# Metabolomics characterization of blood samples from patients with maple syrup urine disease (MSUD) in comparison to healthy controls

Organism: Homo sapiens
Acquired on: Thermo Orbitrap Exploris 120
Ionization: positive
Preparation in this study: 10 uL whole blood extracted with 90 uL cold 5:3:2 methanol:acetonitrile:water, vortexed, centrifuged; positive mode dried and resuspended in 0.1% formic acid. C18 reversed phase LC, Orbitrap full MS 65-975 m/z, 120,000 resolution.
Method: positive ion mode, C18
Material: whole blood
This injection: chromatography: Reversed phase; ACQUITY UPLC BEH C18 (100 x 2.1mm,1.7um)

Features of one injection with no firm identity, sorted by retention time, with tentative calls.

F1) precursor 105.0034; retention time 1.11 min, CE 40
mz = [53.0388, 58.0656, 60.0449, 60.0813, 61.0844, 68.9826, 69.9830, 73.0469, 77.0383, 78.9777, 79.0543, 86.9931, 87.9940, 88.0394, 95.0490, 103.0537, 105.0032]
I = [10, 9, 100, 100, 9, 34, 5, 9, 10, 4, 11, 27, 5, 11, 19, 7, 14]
Losses from the precursor: H2O to 86.9931, 2 H2O to 68.9826. Formula: undetermined. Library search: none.

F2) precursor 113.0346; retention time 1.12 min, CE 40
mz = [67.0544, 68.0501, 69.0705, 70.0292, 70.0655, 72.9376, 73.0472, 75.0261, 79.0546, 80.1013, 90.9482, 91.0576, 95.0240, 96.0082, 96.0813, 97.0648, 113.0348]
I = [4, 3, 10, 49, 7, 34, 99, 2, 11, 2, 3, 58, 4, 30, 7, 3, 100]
Composition C4H5N2O2+; not identified further. Some main peaks are unassigned, so the spectrum may be mixed.

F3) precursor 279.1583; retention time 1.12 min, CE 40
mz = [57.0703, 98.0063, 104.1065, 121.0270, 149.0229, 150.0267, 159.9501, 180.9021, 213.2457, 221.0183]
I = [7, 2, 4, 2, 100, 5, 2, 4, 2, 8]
Tentatively Dibutyl phthalate, CCCCOC(=O)c1ccccc1C(=O)OCCCC or a related isomer (C16H22O4, [M+H]+). Class: Benzene and substituted derivatives.
Possible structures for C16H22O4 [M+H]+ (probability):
  Dibutyl phthalate, CCCCOC(=O)c1ccccc1C(=O)OCCCC, p=0.68
  Diisobutyl phthalate, CC(C)COC(=O)c1ccccc1C(=O)OCC(C)C, p=0.09
  something else, p=0.23
Fragment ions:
  149.0229: C8H5O3+
  57.0703: C4H9+

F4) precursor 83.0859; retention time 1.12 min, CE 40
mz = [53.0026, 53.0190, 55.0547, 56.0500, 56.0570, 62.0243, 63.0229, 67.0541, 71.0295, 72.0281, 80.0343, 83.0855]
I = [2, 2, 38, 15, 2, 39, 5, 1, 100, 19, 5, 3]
Losses from the precursor: C2H4 to 55.0547. Small ions: 55.0547 C4H7+. Formula: undetermined. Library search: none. The spectrum may be mixed.

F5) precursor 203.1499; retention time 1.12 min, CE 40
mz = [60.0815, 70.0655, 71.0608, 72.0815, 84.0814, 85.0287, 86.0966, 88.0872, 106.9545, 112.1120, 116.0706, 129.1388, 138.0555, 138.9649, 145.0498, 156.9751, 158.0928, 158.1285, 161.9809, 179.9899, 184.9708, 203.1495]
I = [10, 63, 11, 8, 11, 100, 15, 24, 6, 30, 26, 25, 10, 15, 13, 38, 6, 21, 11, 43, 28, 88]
Likely formula C8H18N4O2 ([M+H]+, ion C8H19N4O2+). Class: Carboxylic acids and derivatives.
Fragment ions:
  203.1495: C8H19N4O2+ (precursor)
  158.1285: C7H16N3O+
  158.0928: C6H12N3O2+
  129.1388: C7H17N2+
  116.0706: C5H10NO2+
  112.1120: C7H14N+
  88.0872: C3H10N3+
  86.0966: C5H12N+
  85.0287: C4H5O2+
  84.0814: C5H10N+
  72.0815: C4H10N+
  71.0608: C3H7N2+
  70.0655: C4H8N+
  60.0815: C3H10N+

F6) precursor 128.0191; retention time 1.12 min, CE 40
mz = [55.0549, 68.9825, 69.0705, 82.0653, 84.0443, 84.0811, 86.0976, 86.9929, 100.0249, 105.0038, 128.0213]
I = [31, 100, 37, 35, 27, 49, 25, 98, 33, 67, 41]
Likely magnesium adduct ion: MgC3H6NO3+.

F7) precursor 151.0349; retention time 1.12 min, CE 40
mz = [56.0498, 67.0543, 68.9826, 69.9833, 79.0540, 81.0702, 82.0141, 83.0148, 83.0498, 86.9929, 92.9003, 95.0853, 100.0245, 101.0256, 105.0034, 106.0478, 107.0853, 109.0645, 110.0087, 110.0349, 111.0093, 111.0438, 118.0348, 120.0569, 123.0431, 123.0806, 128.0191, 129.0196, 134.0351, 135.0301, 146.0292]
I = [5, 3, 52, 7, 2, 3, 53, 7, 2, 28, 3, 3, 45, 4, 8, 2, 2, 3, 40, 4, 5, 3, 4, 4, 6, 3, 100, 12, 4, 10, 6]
Likely magnesium adduct ion: MgC5H7N2O2+.

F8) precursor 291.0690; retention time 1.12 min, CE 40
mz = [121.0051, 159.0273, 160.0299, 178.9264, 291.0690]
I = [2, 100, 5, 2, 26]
Tentatively Inosine, O=c1nc[nH]c2c1ncn2C1OC(CO)C(O)C1O (C10H12N4O5, [M+Na]+). Class: Purine nucleosides. This scan alone may not settle the call.
Possible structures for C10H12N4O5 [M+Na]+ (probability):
  Inosine, O=c1nc[nH]c2c1ncn2C1OC(CO)C(O)C1O, p=0.69
  Allopurinol riboside, OCC1OC(n2ncc3c(O)ncnc32)C(O)C1O, p=0.04
  something else, p=0.27
Fragment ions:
  291.0690: C10H12N4NaO5+ (precursor)
  159.0273: C5H4N4NaO+

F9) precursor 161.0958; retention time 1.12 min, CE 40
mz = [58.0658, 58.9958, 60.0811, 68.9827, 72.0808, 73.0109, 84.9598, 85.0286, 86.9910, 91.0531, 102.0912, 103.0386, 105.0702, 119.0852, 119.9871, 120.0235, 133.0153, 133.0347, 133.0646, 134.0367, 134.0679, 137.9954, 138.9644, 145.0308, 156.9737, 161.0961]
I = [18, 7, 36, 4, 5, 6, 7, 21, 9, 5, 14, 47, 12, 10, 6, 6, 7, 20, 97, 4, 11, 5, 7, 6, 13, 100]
Best ion formula, uncertain: C11H13O+.

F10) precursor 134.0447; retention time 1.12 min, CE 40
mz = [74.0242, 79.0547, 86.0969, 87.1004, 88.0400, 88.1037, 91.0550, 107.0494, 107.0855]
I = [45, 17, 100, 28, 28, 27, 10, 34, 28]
Composition C4H8NO4+; not identified further. Some main peaks are unassigned, so the spectrum may be mixed. The spectrum may be mixed.

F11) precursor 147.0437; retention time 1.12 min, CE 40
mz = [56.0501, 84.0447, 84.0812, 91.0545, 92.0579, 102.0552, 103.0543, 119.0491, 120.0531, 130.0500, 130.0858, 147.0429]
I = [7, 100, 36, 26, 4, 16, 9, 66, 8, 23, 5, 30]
Losses from the precursor: CO to 119.0491. Small ions: 103.0543 C8H7+, 91.0545 C7H7+, 84.0812 C5H10N+, 84.0447 C4H6NO+. Often a marker: 91.0545 (benzyl or tropylium), 84.0812 (lysine or pipecolate immonium), 84.0447 (glutamate or glutamine fragment); isomers are possible. Formula: undetermined. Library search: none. The spectrum may be mixed.

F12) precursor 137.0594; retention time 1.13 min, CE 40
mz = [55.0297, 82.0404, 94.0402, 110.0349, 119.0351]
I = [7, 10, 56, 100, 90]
Likely formula C8H8O2 ([M+H]+, ion C8H9O2+). The spectrum may be mixed.

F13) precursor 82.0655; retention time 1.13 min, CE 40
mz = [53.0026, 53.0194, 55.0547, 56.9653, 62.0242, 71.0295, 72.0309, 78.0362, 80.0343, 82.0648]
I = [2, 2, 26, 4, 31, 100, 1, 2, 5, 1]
Losses from the precursor: HCN to 55.0547. Small ions: 55.0547 C4H7+. Formula: undetermined. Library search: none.

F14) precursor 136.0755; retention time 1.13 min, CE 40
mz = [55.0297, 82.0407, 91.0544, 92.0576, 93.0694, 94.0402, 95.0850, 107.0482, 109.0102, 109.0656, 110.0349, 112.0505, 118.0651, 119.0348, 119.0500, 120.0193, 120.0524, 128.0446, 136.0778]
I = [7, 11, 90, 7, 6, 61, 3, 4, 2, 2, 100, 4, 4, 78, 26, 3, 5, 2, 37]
Composition C8H10NO+; not identified further. Possibly formed in the source.

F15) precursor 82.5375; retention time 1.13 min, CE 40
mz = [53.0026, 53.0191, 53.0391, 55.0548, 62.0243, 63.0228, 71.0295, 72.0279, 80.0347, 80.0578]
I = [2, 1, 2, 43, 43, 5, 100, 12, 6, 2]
Formula: undetermined. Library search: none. The spectrum may be mixed.

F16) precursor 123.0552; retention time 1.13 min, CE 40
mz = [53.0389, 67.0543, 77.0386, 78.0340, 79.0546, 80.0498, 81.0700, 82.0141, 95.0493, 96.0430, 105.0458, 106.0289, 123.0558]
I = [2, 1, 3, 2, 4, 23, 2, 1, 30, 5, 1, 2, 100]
Composition C6H7N2O+; not identified further.
